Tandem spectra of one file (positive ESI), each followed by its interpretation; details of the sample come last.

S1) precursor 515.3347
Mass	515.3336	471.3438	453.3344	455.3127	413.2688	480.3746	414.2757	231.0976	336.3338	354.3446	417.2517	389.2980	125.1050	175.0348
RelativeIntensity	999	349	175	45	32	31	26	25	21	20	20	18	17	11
label	C29H48NaO6+ precursor	C28H48NaO4+ loss of CO2	C28H46NaO3+ loss of CH2O3	C27H44NaO4+ loss of C2H4O2	-	-	-	C12H16NaO3+	-	-	-	-	-	-
Call: Best ion formula, uncertain: C29H48NaO6+. Eluted at 3.5 min.

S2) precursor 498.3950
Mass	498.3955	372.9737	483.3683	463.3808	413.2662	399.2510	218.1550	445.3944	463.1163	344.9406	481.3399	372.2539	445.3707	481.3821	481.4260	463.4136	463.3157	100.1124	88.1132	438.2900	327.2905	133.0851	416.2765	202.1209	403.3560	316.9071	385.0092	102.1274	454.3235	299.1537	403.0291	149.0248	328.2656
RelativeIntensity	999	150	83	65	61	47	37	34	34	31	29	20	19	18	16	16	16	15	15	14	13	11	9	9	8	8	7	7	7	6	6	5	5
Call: Small ions: 100.1124 C6H14N+, 88.1132 C5H14N+. Eluted at 3.5 min.

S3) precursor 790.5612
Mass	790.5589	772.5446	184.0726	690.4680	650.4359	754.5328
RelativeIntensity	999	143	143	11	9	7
label	C42H81NO10P+ precursor	C42H79NO9P+ loss of H2O	C5H15NO4P+	C36H69NO9P+ loss of C6H12O	C33H65NO9P+ loss of C9H16O	C42H77NO8P+ loss of 2 H2O
Call: Best ion formula, uncertain: C42H81NO10P+. Class: Glycerophospholipids. Eluted at 3.6 min.

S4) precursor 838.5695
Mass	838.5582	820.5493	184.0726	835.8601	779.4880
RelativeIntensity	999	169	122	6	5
label	C46H81NO10P+ precursor	C46H79NO9P+ loss of H2O	C5H15NO4P+	-	-
Call: C46H81NO10P+; most likely C46H80NO10P as [M+H]+. No structure assigned. Class: Glycerophospholipids. Eluted at 3.6 min.

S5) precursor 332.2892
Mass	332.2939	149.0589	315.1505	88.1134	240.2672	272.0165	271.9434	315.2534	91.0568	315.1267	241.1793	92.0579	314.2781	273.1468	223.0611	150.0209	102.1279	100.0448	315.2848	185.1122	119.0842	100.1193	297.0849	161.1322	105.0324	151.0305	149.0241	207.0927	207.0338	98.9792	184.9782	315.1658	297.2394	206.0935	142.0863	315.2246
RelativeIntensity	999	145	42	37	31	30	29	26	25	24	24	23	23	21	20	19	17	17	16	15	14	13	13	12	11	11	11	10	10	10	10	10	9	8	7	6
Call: Losses from the precursor: H2O to 314.2781. Small ions: 102.1279 C6H16N+. Eluted at 3.6 min.

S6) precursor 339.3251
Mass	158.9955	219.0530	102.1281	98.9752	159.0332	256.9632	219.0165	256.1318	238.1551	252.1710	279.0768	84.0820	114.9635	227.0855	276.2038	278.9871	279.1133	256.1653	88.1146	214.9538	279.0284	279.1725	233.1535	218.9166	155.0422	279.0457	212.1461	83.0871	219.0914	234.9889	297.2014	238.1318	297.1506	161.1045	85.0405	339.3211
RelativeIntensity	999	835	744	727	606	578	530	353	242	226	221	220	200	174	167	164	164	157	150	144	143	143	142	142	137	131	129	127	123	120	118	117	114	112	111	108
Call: Small ions: 102.1281 C6H16N+, 85.0405 C3H5N2O+, 84.0820 C5H10N+. Eluted at 3.7 min.

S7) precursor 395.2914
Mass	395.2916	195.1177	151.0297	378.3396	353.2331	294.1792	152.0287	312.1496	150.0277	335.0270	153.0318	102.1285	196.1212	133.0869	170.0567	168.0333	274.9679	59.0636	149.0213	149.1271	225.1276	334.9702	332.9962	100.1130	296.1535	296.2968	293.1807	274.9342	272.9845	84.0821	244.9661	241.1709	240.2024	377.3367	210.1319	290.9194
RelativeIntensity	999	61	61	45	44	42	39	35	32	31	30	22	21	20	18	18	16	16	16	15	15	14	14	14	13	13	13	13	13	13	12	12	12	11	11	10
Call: Small ions: 149.1271 C6H17N2O2+, 102.1285 C6H16N+, 100.1130 C6H14N+. Eluted at 3.7 min.

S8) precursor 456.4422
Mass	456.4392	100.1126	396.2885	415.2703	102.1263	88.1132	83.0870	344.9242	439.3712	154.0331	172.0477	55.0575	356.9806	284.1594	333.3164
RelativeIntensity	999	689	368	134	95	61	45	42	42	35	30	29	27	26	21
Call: Small ions: 102.1263 C6H16N+, 100.1126 C6H14N+, 88.1132 C5H14N+. Eluted at 3.7 min.

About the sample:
Source: Rattus norvegicus
Method: RP LC-QTOF
Material: plasma
Title: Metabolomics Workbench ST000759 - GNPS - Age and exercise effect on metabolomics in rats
